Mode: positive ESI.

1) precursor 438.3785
87.044 -> I=60.94 [C4H7O2+]
89.060 -> I=100.00
89.089 -> I=2.14
106.064 -> I=24.24
133.087 -> I=10.61
134.093 -> I=23.45
178.113 -> I=25.17
210.155 -> I=6.01
212.245 -> I=6.64
239.146 -> I=13.77
324.290 -> I=7.59 [C20H38NO2+]
367.799 -> I=48.17
423.330 -> I=19.25
438.384 -> I=14.16
Best ion formula, uncertain: C23H52NO6+. The call may need more than this one scan. It comes off at 10.7 min.

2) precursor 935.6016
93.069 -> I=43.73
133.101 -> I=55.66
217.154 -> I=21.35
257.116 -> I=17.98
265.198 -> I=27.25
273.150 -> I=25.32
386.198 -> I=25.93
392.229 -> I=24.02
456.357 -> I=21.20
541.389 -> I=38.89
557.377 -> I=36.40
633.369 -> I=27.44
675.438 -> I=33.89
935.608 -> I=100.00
Small ions: 133.101 C10H13+, 93.069 C7H9+. No confident formula. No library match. It comes off at 10.6 min.

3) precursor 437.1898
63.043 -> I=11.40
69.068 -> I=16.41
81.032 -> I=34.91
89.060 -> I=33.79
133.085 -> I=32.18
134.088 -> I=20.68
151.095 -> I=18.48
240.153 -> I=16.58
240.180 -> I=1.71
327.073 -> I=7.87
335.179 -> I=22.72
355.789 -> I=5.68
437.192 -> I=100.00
Small ions: 89.060 C4H9O2+, 63.043 C2H7O2+. Possible markers: 89.060 (polyethylene glycol unit). No confident formula. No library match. It comes off at 10.8 min.

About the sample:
Organism or sample type: Tunicata
MS platform: 6545 Q-TOF LC/MS
Study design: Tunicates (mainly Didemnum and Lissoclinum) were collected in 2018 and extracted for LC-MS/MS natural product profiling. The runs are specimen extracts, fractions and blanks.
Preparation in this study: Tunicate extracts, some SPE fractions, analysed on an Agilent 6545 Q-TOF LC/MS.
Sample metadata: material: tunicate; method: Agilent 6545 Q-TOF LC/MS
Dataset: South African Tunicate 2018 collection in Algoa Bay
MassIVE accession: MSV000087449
